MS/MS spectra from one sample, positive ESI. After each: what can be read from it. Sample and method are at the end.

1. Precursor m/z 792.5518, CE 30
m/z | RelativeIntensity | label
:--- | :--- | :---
86.0964 | 29 | C5H12N+
115.8525 | 8 | 
146.9815 | 84 | C2H5NaO4P+
170.0573 | 9 | 
175.8804 | 8 | 
184.0730 | 81 | 
466.8486 | 7 | 
587.5050 | 31 | C41H65NO+•
609.4847 | 100 | 
610.4897 | 10 | 
623.5036 | 18 | C41H67O4+ loss of C2H13NNaO4P
665.2151 | 7 | 
733.4762 | 41 | C40H71NaO8P+ loss of C3H9N
792.5538 | 29 | C43H80NNaO8P+ precursor
Which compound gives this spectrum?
Ion formula probably C43H80NNaO8P+. Estimated probability 0.57. tR 625 s.

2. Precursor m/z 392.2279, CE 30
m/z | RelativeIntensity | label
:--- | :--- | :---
71.0853 | 14 | C5H11+
79.9995 | 8 | 
88.1120 | 16 | 
92.0186 | 7 | 
97.0647 | 8 | C6H9O+
104.1147 | 8 | 
129.9451 | 8 | 
149.0231 | 100 | C8H5O3+
150.0266 | 46 | 
167.0337 | 11 | C8H7O4+
177.0838 | 8 | 
Identity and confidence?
[M+NH4]+ of C18H30O8; a weak lead is CCC=CCC1C(CC(=O)O)CCC1OC1OC(CO)C(O)C(O)C1O or something close to it. The call may need more than this one scan. Estimated probability 0.51. The spectrum may be mixed. tR 625 s.
Candidates for C18H30O8 [M+NH4]+, with the chance of each: CCC=CCC1C(CC(=O)O)CCC1OC1OC(CO)C(O)C(O)C1O, p=0.27; CCC=CCC1CCC(OC2OC(CO)C(O)C(O)C2O)C1CC(=O)O, p=0.04; something else, p=0.69

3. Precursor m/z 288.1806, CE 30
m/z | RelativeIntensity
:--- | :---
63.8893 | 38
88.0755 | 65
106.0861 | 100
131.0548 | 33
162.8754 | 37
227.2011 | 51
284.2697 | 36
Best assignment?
Composition C14H26NO5+; not identified further. This scan alone may not settle the call. Much of the strong signal is not assigned to this ion. tR 627 s.

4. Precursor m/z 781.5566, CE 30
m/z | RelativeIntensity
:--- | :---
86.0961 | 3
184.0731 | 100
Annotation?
Tentatively the lipid PC 36:5 (C44H78NO8P, [M+H]+). What was isolated is the M+1 isotope of that ion. Estimated probability 0.67. tR 625 s.

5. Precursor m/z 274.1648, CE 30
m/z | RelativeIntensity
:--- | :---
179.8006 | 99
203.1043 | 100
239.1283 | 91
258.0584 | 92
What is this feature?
Composition C13H24NO5+; not identified further. This scan alone may not settle the call. tR 625 s.

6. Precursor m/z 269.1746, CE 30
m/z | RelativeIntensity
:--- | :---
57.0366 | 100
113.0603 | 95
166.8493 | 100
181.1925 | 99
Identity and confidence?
Ion formula probably C15H25O4+. This scan alone may not settle the call. Much of the strong signal is not assigned to this ion. The spectrum may be mixed. tR 627 s.

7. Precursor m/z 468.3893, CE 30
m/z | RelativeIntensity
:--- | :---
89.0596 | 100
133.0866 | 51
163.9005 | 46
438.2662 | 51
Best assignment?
C24H54NO7+; most likely C24H50O7 as [M+NH4]+. No structure assigned. This scan alone may not settle the call. Estimated probability 0.92. tR 627 s.
Candidates for C24H50O7 [M+NH4]+, with the chance of each: Hexaethylene glycol monododecyl ether, CCCCCCCCCCCCOCCOCCOCCOCCOCCOCCO, p=0.42; something else, p=0.58

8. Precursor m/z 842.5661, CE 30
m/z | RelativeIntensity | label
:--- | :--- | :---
121.8909 | 25 | 
146.9817 | 100 | C2H5NaO4P+
184.0739 | 33 | 
415.1057 | 26 | 
561.5513 | 23 | 
638.5217 | 29 | C36H74NNaO4P+
659.4996 | 52 | 
660.5048 | 91 | 
Annotation?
C47H82NNaO8P+; most likely C47H82NO8P as [M+Na]+. No structure assigned. Likely class: Glycerophospholipids. This scan alone may not settle the call. Estimated probability 0.90. tR 624 s.

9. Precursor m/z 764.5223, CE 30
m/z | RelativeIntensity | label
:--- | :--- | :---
81.0698 | 13 | C6H9+
83.0853 | 8 | C6H11+
93.0698 | 11 | C7H9+
95.0858 | 18 | C7H11+
105.0702 | 9 | C8H9+
107.0858 | 10 | C8H11+
109.1008 | 13 | C8H13+
117.0696 | 12 | C9H9+
119.0852 | 11 | C9H11+
131.0854 | 10 | C10H11+
135.1163 | 9 | C10H15+
145.1025 | 8 | 
184.0723 | 25 | C5H15NO4P+
265.2534 | 9 | 
339.2889 | 64 | C21H39O3+
623.5045 | 100 | 
623.6263 | 8 | 
624.5134 | 9 | 
Which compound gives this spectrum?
Composition C43H75NO8P+; not identified further. Likely class: Glycerophospholipids. Estimated probability 1.00. tR 626 s.

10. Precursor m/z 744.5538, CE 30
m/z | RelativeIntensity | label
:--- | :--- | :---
86.0961 | 2 | 
184.0731 | 100 | C5H15NO4P+
744.5504 | 2 | C41H79NO8P+ precursor
What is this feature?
C41H79NO8P+; most likely C41H78NO8P as [M+H]+. No structure assigned. Likely class: Glycerophospholipids. Estimated probability 0.89. tR 624 s.

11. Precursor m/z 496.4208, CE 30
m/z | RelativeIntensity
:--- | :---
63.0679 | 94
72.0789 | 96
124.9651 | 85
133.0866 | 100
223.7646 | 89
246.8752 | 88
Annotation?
Ion formula probably C26H58NO7+. This scan alone may not settle the call. Much of the strong signal is not assigned to this ion. tR 626 s.

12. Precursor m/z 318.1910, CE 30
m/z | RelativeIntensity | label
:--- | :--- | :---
97.0642 | 96 | C6H9O+
99.0443 | 99 | C5H7O2+
101.0600 | 100 | C5H9O2+
119.8789 | 62 | 
Identity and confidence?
Ion formula probably C15H28NO6+. Estimated probability 0.85. tR 628 s.
Candidates for C15H24O6 [M+NH4]+, with the chance of each: C=CCOC1C(C2COC(C)(C)O2)OC2OC(C)(C)OC21, p=0.09; C=CC(=O)OCCOCC(C)(C)COCCOC(=O)C=C, p=0.03; something else, p=0.88

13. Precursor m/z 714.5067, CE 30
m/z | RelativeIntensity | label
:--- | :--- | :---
109.1008 | 22 | C8H13+
113.1071 | 15 | 
114.0473 | 16 | 
267.2317 | 15 | C17H31O2+
270.3096 | 15 | 
291.3581 | 20 | 
557.6107 | 18 | 
574.4937 | 32 | C33H69NO4P+ loss of C6H4O4
575.4894 | 100 | C36H65NO4+•
Which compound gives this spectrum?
Ion formula probably C39H73NO8P+. Estimated probability 0.69. tR 624 s.

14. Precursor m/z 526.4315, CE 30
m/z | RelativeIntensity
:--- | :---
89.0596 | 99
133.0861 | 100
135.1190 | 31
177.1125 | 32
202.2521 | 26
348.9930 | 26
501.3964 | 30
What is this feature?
Ion formula probably C27H60NO8+. Estimated probability 0.52. tR 624 s.

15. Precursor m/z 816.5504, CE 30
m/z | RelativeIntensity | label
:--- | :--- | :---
86.0963 | 26 | C5H12N+
146.9813 | 79 | C2H5NaO4P+
184.0733 | 14 | 
218.9275 | 10 | 
347.3092 | 10 | 
633.4854 | 100 | 
757.4813 | 33 | 
816.5601 | 24 | 
Annotation?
C45H80NNaO8P+; most likely C45H80NO8P as [M+Na]+. No structure assigned. Estimated probability 0.83. tR 628 s.

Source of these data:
Source: Caenorhabditis elegans
Mass spectrometer: Thermo Orbitrap ID-X Tribrid
Study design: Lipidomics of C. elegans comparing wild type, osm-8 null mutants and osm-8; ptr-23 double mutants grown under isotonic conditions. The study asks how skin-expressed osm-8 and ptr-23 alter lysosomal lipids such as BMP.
This injection: time: day 1 adult; medium: NGM plates with OP50, 51 mM NaCl; genotype: wild type; method: positive mode lipidomics, C18; material: whole worms (day 1 adults)
Dataset: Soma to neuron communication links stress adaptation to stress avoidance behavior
